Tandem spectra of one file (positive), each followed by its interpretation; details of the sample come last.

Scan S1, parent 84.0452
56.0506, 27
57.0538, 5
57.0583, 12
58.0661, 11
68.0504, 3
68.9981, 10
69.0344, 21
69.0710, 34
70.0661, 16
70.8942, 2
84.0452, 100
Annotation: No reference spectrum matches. Formula: undetermined. Neutral losses: CO to 56.0506. Small ions: 69.0344 C4H5O+, 68.0504 C4H6N+, 56.0506 C3H6N+. Observed at 2.4 min.

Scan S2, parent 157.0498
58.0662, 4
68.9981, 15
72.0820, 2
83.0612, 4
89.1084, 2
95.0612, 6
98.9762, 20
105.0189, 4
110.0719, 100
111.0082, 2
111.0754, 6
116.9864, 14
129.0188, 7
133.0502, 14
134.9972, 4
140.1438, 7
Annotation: Ion formula probably C7H9O4+. Possibly formed in the source. Some main peaks are unassigned, so the spectrum may be mixed. Observed at 1.4 min.

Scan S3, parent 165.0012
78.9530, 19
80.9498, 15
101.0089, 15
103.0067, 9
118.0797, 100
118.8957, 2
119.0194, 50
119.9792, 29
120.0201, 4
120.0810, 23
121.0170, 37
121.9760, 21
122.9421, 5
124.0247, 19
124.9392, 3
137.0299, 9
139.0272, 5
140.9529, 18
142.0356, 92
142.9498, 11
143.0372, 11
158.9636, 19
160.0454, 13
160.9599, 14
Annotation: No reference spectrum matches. Formula: undetermined. Neutral losses: CH3NO to 119.9792. Observed at 1.4 min.

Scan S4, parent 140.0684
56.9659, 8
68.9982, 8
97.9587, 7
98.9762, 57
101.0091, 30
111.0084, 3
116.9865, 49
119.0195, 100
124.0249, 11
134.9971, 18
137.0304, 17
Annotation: Ion formula probably C5H11NNaO2+. Another ion of the same compound would help confirm this. Some main peaks are unassigned, so the spectrum may be mixed. Observed at 1.5 min.

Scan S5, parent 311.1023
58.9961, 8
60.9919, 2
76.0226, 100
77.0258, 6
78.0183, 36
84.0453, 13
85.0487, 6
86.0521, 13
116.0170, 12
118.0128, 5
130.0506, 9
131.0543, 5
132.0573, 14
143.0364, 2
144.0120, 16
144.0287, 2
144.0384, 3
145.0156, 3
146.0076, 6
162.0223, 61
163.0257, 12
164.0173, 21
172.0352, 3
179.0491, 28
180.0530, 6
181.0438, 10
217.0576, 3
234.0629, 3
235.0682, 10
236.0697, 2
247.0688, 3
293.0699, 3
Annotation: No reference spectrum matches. Formula: undetermined. Small ions: 130.0506 C5H8NO3+, 84.0453 C4H6NO+. Observed at 1.5 min.

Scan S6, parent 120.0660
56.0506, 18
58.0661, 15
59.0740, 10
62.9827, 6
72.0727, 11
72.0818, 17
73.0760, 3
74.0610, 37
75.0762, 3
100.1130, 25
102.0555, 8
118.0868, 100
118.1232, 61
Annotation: C4H10NO3+; most likely C4H9NO3 as [M+H]+. No structure assigned. Some main peaks are unassigned, so the spectrum may be mixed. Observed at 1.3 min.

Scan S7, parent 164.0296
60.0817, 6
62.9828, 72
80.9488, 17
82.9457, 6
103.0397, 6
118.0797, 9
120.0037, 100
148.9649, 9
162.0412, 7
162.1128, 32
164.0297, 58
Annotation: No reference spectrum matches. Formula: undetermined. Observed at 1.3 min.

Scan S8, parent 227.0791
86.0973, 69
96.0067, 71 <C2H3NNaO2+ loss of C9H9N>
116.0711, 100 <C5H10NO2+ loss of C6H2NNa>
167.1456, 6
182.0582, 46 <C10H9NNaO+ loss of CH3NO>
210.0532, 29 <C11H9NNaO2+ loss of NH3>
227.0797, 95 <C11H12N2NaO2+ precursor>
Annotation: Tentatively Tryptophan, NC(Cc1c[nH]c2ccccc12)C(=O)O (C11H12N2O2, [M+Na]+). Observed at 6.1 min.
Chance of each structure for C11H12N2O2 [M+Na]+: Tryptophan, NC(Cc1c[nH]c2ccccc12)C(=O)O (0.56) | something else (0.44)

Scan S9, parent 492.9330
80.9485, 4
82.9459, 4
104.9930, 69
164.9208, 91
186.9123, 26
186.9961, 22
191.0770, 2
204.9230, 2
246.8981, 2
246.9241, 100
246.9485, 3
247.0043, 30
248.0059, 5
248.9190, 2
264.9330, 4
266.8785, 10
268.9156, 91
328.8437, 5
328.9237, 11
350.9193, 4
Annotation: Likely inorganic or metal-containing ion. Observed at 1.1 min.

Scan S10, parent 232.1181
56.0506, 29 <C3H6N+ loss of C7H12O5>
68.9981, 9 <C3HO2+ loss of C7H17NO3>
74.0609, 8 <C3H8NO+ loss of C7H10O4>
84.0452, 2
84.0816, 11 <C5H10N+ loss of C5H8O5>
87.0086, 3
102.0558, 75 <C4H8NO2+ loss of C6H10O3>
105.0191, 27 <C3H5O4+ loss of C7H13NO>
111.0080, 8 <C5H3O3+ loss of C5H15NO2>
113.0601, 2
114.0915, 6 <C6H12NO+ loss of C4H6O4>
115.0396, 11 <C5H7O3+ loss of C5H11NO2>
129.0190, 36 <C5H5O4+ loss of C5H13NO>
130.0218, 2
133.0503, 93 <C5H9O4+ loss of C5H9NO>
134.0532, 7
139.0033, 17
140.1077, 22 <C8H14NO+ loss of C2H4O4>
142.0868, 33 <C7H12NO2+ loss of C3H6O3>
157.0133, 9
157.0500, 100 <C7H9O4+ loss of C3H9NO>
158.0533, 12
186.1133, 54 <C9H16NO3+ loss of CH2O2>
187.1165, 5
188.0749, 6
188.0926, 10 <C8H14NO4+ loss of C2H4O>
232.1185, 5 <C10H18NO5+ precursor>
Annotation: C10H18NO5+; most likely C10H17NO5 as [M+H]+. No structure assigned. Likely class: Carboxylic acids and derivatives. Observed at 2.8 min.

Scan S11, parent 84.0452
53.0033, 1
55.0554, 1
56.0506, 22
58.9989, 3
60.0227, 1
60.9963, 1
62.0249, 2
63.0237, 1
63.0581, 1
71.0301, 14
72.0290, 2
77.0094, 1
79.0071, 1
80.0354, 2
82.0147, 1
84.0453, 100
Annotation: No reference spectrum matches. Formula: undetermined. Neutral losses: CO to 56.0506. Small ions: 56.0506 C3H6N+. Observed at 1.4 min.

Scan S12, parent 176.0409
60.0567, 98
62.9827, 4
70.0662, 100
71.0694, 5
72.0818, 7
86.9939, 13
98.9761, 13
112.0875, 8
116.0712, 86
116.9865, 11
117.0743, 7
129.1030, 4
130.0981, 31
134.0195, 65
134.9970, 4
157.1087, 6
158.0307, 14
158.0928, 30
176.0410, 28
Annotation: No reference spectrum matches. Formula: undetermined. Neutral losses: H2O to 158.0307. Observed at 1.4 min.

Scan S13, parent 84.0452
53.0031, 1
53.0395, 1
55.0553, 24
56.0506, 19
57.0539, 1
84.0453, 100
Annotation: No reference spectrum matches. Formula: undetermined. Neutral losses: CO to 56.0506. Small ions: 56.0506 C3H6N+, 53.0395 C4H5+. Observed at 4.9 min.

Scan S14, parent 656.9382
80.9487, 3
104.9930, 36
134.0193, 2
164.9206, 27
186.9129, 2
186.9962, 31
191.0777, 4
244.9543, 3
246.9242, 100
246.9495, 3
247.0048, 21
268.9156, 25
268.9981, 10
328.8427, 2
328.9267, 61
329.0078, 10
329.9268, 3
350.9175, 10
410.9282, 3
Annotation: Likely inorganic or metal-containing ion. Observed at 1.2 min.

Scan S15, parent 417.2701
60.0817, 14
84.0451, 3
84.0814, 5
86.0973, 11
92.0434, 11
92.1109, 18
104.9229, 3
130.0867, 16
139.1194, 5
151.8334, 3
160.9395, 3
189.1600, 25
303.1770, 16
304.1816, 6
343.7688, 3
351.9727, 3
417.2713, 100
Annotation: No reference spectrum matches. Formula: undetermined. Small ions: 86.0973 C5H12N+, 84.0814 C5H10N+, 84.0451 C4H6NO+, 60.0817 C3H10N+. Often a marker: 86.0973 (leucine or isoleucine immonium), 84.0814 (lysine or pipecolate immonium); isomers are possible. Observed at 1.9 min.

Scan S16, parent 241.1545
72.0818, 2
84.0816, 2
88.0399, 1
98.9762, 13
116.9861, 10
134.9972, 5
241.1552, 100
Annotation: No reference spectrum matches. Formula: undetermined. Small ions: 88.0399 C3H6NO2+, 84.0816 C5H10N+, 72.0818 C4H10N+. Observed at 1.6 min.

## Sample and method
Sample origin: Homo sapiens
Mass spectrometer: Q Exactive
Material: cultured cells
Data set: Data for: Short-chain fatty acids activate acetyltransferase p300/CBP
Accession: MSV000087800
